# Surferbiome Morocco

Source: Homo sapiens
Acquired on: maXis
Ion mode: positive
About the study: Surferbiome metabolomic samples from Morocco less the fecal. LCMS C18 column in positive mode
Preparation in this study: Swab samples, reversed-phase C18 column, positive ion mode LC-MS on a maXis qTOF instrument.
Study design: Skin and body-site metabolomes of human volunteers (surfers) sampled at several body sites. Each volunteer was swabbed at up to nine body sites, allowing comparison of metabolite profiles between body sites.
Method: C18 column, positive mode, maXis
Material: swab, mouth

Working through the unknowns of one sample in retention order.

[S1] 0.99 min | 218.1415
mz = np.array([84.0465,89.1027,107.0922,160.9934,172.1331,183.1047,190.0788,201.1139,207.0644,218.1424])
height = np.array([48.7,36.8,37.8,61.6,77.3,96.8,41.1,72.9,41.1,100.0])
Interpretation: Tentative composition C10H20NO4+. Some main peaks are unassigned, so the spectrum may be mixed.

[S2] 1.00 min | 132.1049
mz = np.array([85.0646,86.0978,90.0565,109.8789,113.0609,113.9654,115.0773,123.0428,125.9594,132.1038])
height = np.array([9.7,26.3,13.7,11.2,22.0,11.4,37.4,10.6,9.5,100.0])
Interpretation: Mass differences fit NH3 to 115.0773. Low-mass fragments fit 90.0565 C3H8NO2+, 86.0978 C5H12N+. Commonly read as 86.0978 (leucine or isoleucine immonium), though other structures fit. Formula: undetermined. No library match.

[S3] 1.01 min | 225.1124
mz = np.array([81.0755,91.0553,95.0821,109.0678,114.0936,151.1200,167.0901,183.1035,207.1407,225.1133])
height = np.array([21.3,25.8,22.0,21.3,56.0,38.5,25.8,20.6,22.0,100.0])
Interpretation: Mass differences fit C2H2O to 183.1035. Low-mass fragments fit 114.0936 C6H12NO+, 91.0553 C7H7+. Commonly read as 91.0553 (benzyl or tropylium), though other structures fit. Formula: undetermined. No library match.

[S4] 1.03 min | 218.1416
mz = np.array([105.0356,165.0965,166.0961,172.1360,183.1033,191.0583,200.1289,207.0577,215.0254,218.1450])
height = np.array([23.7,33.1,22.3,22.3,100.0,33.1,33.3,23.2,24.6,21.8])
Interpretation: Tentative composition C10H20NO4+. Some main peaks are unassigned, so the spectrum may be mixed.

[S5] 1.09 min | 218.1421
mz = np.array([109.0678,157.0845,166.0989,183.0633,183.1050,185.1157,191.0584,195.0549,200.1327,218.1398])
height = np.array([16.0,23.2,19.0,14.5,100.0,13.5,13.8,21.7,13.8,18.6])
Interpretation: Tentative composition C10H20NO4+. A better scan would help confirm this.

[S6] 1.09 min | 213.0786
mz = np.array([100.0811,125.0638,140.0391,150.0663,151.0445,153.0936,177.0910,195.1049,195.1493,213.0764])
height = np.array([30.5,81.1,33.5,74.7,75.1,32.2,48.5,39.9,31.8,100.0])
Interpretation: Tentative composition C10H13O5+. A better scan would help confirm this. Some main peaks are unassigned, so the spectrum may be mixed.

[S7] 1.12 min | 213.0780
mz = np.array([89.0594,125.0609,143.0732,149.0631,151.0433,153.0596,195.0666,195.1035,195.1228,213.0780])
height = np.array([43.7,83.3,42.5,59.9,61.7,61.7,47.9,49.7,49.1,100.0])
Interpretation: Tentative composition C10H13O5+. Some main peaks are unassigned, so the spectrum may be mixed.

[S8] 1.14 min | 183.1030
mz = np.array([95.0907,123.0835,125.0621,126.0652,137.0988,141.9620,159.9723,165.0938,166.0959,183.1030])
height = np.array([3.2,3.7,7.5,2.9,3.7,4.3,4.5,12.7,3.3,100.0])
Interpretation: The ion is C10H15O3+.

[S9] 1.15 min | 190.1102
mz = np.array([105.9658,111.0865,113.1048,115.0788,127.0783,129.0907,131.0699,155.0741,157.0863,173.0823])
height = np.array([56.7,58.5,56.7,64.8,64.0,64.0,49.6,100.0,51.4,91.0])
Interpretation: Tentative composition C8H16NO4+. A better scan would help confirm this. Some main peaks are unassigned, so the spectrum may be mixed.

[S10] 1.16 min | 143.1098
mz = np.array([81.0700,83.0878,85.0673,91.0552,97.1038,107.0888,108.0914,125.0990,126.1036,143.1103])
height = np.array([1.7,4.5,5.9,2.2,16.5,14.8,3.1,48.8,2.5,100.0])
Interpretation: Mass differences fit H2O to 125.0990, 2 H2O to 107.0888, CH2O2 to 97.1038. Low-mass fragments fit 83.0878 C6H11+. Formula: undetermined. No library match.

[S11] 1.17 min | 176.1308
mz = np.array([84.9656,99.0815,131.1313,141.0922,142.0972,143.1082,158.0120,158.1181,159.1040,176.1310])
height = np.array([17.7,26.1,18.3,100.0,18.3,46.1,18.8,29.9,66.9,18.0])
assignment = ["","C6H11O+ (C2H7NO2 lost)","","C8H13O2+ (H2O + NH3 lost)","","","","C8H16NO2+ (H2O lost)","C8H15O3+ (NH3 lost)","precursor"]
Interpretation: Likely formula C8H17NO3 ([M+H]+, ion C8H18NO3+).

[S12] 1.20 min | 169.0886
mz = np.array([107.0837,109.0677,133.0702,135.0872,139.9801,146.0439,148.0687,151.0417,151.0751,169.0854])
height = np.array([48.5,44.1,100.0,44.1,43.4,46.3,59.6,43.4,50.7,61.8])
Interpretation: Tentative composition C9H13O3+. A better scan would help confirm this. Some main peaks are unassigned, so the spectrum may be mixed.

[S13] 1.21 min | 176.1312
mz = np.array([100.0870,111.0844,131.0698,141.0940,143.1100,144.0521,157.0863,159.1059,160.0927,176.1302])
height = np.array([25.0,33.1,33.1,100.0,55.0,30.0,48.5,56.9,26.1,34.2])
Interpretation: The ion is C8H18NO3+. A better scan would help confirm this.

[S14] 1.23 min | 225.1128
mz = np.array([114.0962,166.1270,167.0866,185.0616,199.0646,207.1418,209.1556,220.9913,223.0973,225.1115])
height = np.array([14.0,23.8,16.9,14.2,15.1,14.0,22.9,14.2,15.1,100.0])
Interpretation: Tentative composition C10H18NaO4+. The call may need more than this one scan.

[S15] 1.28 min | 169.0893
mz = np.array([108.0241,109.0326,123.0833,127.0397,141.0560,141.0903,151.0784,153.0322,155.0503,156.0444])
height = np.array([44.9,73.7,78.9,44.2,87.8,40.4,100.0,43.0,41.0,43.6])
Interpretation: Mass differences fit H2O to 151.0784, CH2O2 to 123.0833. Formula: undetermined. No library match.

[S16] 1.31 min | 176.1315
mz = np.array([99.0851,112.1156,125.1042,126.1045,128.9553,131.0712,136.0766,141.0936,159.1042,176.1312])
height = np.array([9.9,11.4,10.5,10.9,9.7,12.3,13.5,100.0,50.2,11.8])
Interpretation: Mass differences fit NH3 to 159.1042, H2O + NH3 to 141.0936, CH2O2 + H2O to 112.1156. Formula: undetermined. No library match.

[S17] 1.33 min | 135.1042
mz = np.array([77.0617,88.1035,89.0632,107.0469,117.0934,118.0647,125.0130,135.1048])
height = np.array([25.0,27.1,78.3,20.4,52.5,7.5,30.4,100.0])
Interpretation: Mass differences fit H2O to 117.0934, C2H6O to 89.0632. Low-mass fragments fit 117.0934 C6H13O2+, 77.0617 C3H9O2+. Formula: undetermined. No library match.

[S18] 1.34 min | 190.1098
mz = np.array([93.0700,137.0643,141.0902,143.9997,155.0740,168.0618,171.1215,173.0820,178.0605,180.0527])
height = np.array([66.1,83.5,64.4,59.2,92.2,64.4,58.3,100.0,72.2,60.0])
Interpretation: Mass differences fit H2O + NH3 to 155.0740. Formula: undetermined. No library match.

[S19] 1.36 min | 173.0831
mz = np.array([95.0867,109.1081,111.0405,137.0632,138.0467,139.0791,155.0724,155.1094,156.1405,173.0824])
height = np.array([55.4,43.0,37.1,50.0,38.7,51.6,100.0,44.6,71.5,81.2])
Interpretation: Tentative composition C8H13O4+. Some main peaks are unassigned, so the spectrum may be mixed.

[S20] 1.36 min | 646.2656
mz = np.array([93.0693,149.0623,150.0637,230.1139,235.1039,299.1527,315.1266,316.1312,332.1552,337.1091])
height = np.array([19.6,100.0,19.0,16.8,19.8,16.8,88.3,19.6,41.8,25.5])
assignment = ["C7H9+","C9H9O2+","","","","C15H23O6+","C18H19O5+","","","C20H17O5+"]
Interpretation: [2M+NH4]+ of C18H18O5; a weak lead is Diethylene glycol dibenzoate, O=C(OCCOCCOC(=O)c1ccccc1)c1ccccc1 or something close to it. Another ion of the same compound would help confirm this.

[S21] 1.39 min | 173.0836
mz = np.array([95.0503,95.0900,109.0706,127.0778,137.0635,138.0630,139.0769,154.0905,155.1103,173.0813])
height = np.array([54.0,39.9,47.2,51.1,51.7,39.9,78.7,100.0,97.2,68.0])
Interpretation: Tentative composition C8H13O4+. A better scan would help confirm this. Some main peaks are unassigned, so the spectrum may be mixed.

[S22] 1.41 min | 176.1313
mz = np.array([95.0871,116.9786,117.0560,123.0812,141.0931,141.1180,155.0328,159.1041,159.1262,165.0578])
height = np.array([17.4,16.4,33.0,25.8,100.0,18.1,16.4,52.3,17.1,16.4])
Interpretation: The ion is C8H18NO3+. A better scan would help confirm this.

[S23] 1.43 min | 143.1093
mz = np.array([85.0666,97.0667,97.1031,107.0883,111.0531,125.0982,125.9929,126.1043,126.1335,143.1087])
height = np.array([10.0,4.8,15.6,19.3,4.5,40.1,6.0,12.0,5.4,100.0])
assignment = ["C5H9O+ (C3H6O lost)","C6H9O+ (C2H6O lost)","C7H13+ (CH2O2 lost)","","","C8H13O+ (H2O lost)","","","","precursor"]
Interpretation: The ion is C8H15O2+. A better scan would help confirm this.
Chance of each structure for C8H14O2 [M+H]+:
  CCCC1CCCC(=O)O1 (0.19)
  gamma-Octanolactone, CCCCC1CCC(=O)O1 (0.03)
  6,7-dimethyloxepan-2-one, CC1CCCC(=O)OC1C (0.03)
  none of these (0.75)

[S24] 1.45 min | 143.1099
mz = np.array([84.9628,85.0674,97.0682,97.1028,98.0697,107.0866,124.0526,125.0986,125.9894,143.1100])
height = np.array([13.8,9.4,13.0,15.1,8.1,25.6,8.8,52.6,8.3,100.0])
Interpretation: Mass differences fit H2O to 125.0986, C2H6O to 97.0682. Low-mass fragments fit 125.0986 C8H13O+, 97.1028 C7H13+. Formula: undetermined. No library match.

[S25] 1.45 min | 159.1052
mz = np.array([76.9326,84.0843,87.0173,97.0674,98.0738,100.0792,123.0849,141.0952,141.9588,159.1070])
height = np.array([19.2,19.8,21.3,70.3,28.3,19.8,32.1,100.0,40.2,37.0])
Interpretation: Mass differences fit H2O to 141.0952, 2 H2O to 123.0849. Formula: undetermined. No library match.

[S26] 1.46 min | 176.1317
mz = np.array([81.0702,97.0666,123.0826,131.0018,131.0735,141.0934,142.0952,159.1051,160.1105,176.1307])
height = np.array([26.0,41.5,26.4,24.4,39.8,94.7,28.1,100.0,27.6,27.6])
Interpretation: Mass differences fit NH3 to 159.1051, H2O + NH3 to 141.0934, C2H7N to 131.0735. Formula: undetermined. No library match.

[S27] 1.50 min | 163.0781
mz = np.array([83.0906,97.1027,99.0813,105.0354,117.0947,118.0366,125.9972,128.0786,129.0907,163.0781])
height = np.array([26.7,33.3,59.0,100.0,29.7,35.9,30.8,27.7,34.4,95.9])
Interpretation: Tentative composition C10H11O2+. A better scan would help confirm this.

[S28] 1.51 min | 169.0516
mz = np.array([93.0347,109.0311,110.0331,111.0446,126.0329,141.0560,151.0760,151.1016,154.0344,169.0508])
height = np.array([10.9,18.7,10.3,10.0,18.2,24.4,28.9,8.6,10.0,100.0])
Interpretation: Tentative composition C8H9O4+.

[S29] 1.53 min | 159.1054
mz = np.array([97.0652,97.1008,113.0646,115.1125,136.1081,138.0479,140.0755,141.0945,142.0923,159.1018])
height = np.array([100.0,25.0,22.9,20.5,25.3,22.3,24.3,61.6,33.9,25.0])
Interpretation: Mass differences fit H2O to 141.0945, C2H6O to 113.0646. Low-mass fragments fit 97.1008 C7H13+. Formula: undetermined. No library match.

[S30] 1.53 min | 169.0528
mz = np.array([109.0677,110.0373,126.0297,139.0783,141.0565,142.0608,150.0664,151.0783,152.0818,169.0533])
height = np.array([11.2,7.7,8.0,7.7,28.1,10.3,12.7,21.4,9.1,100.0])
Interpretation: Formula: undetermined. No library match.

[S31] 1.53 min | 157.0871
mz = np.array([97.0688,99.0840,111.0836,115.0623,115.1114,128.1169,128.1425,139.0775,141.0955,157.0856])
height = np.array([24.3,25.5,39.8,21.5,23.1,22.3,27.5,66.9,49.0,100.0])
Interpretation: Tentative composition C8H13O3+. Some main peaks are unassigned, so the spectrum may be mixed.

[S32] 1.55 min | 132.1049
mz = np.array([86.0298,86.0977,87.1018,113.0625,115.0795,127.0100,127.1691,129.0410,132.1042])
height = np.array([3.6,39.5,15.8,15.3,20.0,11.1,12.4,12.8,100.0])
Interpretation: Mass differences fit NH3 to 115.0795. Low-mass fragments fit 86.0977 C5H12N+. Commonly read as 86.0977 (leucine or isoleucine immonium), though other structures fit. Formula: undetermined. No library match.

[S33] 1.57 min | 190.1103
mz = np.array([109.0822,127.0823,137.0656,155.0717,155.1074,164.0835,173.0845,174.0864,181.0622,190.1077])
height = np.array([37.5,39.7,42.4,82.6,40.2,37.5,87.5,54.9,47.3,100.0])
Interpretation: Tentative composition C8H16NO4+. A better scan would help confirm this. Some main peaks are unassigned, so the spectrum may be mixed.

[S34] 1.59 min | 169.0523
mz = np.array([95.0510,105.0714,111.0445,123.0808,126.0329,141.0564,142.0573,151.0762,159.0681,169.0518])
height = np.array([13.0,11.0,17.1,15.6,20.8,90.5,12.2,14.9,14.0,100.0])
assignment = ["C6H7O+ (C2H2O3 lost)","","C6H7O2+ (C2H2O2 lost)","","","C7H9O3+ (CO lost)","","","","precursor"]
Interpretation: Tentative composition C8H9O4+. A better scan would help confirm this.
Chance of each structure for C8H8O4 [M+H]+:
  2,6-Dimethoxyquinone, COC1=CC(=O)C=C(OC)C1=O (0.05)
  4,5-dimethoxycyclohexa-3,5-diene-1,2-dione, COC1=CC(=O)C(=O)C=C1OC (0.05)
  5-Hydroxyvanillin, COc1cc(C=O)cc(O)c1O (0.04)
  none of these (0.86)
